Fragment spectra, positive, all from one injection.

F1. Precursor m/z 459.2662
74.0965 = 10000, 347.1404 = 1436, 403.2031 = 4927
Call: Losses from the precursor: C4H8 to 403.2031. Low-mass fragments fit 74.0965 C4H12N+. RT = 7.1 min

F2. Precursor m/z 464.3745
74.0965 = 10000 [C4H12N+], 112.8954 = 540, 153.0933 = 514, 171.1383 = 2590 [C10H19O2+], 217.9105 = 601, 291.7646 = 531, 304.2770 = 515
Call: Best ion formula, uncertain: C28H50NO4+. RT = 6.8 min

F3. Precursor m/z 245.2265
81.0700 = 486 [C6H9+], 95.0858 = 436 [C7H11+], 97.9327 = 301, 105.0695 = 416 [C8H9+], 107.0850 = 322 [C8H11+], 109.1010 = 319 [C8H13+], 112.8955 = 1628, 113.0682 = 286, 121.1013 = 1317 [C9H13+], 122.9445 = 308, 123.1175 = 469 [C9H15+], 133.1010 = 1311 [C10H13+], 135.1171 = 396 [C10H15+], 147.1168 = 1321 [C11H15+], 149.1325 = 525 [C11H17+], 161.1322 = 2103 [C12H17+], 163.1487 = 690 [C12H19+], 175.1484 = 1847 [C13H19+], 189.1643 = 541 [C14H21+], 210.7851 = 2064, 210.8105 = 2429, 245.2269 = 10000 [C18H29+ precursor]
Call: Best ion formula, uncertain: C18H29+. RT = 6.7 min

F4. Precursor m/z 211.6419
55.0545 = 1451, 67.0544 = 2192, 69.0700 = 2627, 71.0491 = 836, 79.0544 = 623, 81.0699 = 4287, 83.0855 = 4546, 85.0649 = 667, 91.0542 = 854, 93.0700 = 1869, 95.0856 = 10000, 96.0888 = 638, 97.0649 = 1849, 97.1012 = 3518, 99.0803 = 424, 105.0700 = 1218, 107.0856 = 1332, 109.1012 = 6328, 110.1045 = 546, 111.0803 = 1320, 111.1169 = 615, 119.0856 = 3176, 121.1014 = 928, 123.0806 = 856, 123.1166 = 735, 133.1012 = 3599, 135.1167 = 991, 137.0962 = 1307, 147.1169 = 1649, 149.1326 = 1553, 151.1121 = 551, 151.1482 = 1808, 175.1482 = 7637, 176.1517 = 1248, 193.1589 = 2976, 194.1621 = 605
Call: Unassigned. RT = 7.2 min

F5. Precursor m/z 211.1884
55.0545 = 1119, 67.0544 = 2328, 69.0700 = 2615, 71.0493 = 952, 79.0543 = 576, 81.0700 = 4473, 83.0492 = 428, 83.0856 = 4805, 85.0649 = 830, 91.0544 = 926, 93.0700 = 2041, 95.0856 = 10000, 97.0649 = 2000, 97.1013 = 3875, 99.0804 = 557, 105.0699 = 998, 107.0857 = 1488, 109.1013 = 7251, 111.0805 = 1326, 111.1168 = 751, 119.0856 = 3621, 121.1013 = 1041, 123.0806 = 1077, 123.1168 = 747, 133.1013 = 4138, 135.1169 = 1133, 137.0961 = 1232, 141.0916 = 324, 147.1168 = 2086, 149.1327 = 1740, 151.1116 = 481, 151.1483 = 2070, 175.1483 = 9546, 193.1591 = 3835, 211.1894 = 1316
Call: No confident match or formula. RT = 7.2 min

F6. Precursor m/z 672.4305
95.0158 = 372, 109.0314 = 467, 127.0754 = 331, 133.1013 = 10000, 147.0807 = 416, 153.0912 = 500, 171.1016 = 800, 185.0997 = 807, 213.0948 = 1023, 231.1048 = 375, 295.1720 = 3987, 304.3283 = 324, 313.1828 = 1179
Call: Low-mass fragments fit 171.1016 C9H15O3+, 133.1013 C10H13+. RT = 7.2 min

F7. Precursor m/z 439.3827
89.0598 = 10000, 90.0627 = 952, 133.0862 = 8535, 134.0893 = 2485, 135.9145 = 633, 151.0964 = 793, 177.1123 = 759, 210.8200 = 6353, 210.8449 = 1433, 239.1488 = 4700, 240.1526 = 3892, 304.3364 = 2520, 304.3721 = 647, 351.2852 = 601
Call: Low-mass fragments fit 133.0862 C6H13O3+, 89.0598 C4H9O2+. Commonly read as 133.0862 (polyethylene glycol unit), 89.0598 (polyethylene glycol unit), though other structures fit. RT = 6.8 min

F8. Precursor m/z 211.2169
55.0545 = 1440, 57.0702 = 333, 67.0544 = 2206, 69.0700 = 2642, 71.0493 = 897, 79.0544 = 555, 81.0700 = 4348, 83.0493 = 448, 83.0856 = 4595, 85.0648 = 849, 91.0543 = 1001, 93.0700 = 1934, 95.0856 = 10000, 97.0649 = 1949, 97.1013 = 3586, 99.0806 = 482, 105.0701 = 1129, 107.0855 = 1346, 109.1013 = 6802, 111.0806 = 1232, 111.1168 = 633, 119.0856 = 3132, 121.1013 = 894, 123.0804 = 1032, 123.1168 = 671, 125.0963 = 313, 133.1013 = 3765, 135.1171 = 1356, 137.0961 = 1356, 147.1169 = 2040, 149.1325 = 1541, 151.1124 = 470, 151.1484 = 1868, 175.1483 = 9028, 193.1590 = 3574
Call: Low-mass fragments fit 151.1484 C11H19+, 123.1168 C9H15+, 111.1168 C8H15+, 109.1013 C8H13+, 97.1013 C7H13+, 95.0856 C7H11+, 83.0856 C6H11+, 81.0700 C6H9+, 69.0700 C5H9+, 67.0544 C5H7+, 55.0545 C4H7+. RT = 7.1 min

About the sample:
Source: Komagataella phaffii
Mass spectrometer: Q Exactive HF
Study design: Lipidomics of the yeast Komagataella phaffii was used as a benchmark material to validate lipid class quantification. Six replicate data-dependent runs were acquired with two-dimensional HILIC and reverse-phase LC-MS/MS in positive ion mode. There are no experimental groups to compare.
Method: 2D HILIC-RP LC-MS/MS, positive mode, Q Exactive HF, data-dependent
Material: yeast cells lipid extract
Study: Komagataella phaffii lipids 2D RP HILIC
Keywords: yeast, RP, HILIC, lipids
